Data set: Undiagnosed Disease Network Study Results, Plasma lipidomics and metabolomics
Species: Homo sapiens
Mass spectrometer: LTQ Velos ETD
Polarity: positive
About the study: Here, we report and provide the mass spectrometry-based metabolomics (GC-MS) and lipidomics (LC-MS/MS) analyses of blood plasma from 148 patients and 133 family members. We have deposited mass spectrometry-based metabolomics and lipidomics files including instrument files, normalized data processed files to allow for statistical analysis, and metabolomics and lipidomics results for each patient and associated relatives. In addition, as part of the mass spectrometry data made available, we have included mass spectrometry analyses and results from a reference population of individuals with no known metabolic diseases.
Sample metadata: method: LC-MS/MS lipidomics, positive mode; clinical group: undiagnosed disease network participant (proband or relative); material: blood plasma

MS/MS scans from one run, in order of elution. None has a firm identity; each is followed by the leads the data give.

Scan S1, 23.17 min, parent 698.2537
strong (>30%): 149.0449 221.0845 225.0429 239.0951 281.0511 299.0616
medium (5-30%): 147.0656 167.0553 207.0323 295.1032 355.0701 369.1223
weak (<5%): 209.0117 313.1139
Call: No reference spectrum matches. Formula: undetermined. By mass alone: 149.0449 C5H9O5+, 147.0656 C6H11O4+.

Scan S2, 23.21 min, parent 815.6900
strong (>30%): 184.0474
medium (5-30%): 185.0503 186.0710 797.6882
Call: Ion formula probably C47H94N2O6P+. The selected precursor is its M+2 isotope peak.

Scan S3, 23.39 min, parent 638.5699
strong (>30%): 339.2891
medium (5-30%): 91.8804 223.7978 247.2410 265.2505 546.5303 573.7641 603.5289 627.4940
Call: Ion formula probably C39H76NO5+.
Peak formulas, by exact mass: 339.2891 C21H39O3+; 247.2410 C18H31+

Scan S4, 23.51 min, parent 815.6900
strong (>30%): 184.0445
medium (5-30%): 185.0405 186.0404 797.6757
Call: Tentatively the lipid SM 42:2;O2 (C47H93N2O6P, [M+H]+). The selected precursor is its M+2 isotope peak.

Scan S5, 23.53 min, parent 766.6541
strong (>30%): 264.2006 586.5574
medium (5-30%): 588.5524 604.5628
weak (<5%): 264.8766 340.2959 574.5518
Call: Ion formula C46H88NO7+; adduct and structure open. A better scan would help confirm this.

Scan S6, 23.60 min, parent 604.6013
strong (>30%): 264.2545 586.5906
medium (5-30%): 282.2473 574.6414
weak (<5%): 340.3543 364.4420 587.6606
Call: Likely the lipid Cer 40:1;O2 (C40H79NO3, [M+H-H2O]+). A better scan would help confirm this.
Peak formulas, by exact mass: 586.5906 C40H76NO+

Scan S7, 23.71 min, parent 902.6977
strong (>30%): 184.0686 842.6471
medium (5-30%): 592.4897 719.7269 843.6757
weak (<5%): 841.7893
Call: Ion formula probably C54H97NO7P+. Some main peaks are unassigned, so the spectrum may be mixed.

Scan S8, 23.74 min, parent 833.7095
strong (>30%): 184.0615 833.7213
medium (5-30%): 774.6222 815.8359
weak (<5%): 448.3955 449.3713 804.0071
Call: Ion formula probably C47H98N2O7P+. This ion alone may not settle the call.

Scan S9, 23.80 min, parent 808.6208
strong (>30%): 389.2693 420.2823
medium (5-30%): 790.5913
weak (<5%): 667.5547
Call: Ion formula C47H87NO7P+; adduct and structure open. Likely class: Glycerophospholipids. A better scan would help confirm this.
Peak formulas, by exact mass: 389.2693 C24H37O4+

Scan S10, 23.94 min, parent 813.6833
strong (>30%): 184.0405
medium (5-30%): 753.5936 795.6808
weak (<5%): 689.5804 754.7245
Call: C47H94N2O6P+; most likely C47H93N2O6P as [M+H]+. No structure assigned. Likely class: Sphingolipids.

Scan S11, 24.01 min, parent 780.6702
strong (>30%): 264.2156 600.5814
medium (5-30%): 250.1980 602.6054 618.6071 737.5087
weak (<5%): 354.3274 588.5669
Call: Ion formula C47H90NO7+; adduct and structure open. A better scan would help confirm this.

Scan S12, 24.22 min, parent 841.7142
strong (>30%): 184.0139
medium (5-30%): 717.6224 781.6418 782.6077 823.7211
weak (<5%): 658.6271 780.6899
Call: Likely the lipid SM 44:2;O2 (C49H97N2O6P, [M+H]+). A better scan would help confirm this.

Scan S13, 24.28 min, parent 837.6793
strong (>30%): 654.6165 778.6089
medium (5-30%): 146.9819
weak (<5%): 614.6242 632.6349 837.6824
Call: Likely the lipid SM 42:1;O2 (C47H95N2O6P, [M+Na]+).
Peak formulas, by exact mass: 837.6824 precursor; 778.6089 C44H86NNaO6P+; 146.9819 C2H5NaO4P+

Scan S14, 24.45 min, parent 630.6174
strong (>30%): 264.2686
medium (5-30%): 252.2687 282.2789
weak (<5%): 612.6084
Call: Tentatively the lipid Cer 42:2;O2 (C42H81NO3, [M+H-H2O]+).
Peak formulas, by exact mass: 282.2789 C18H36NO+; 264.2686 C18H34N+; 252.2687 C17H34N+

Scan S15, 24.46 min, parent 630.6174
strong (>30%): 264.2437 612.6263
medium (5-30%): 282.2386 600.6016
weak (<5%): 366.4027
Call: Ion formula probably C42H80NO2+. A better scan would help confirm this. Some main peaks are unassigned, so the spectrum may be mixed.
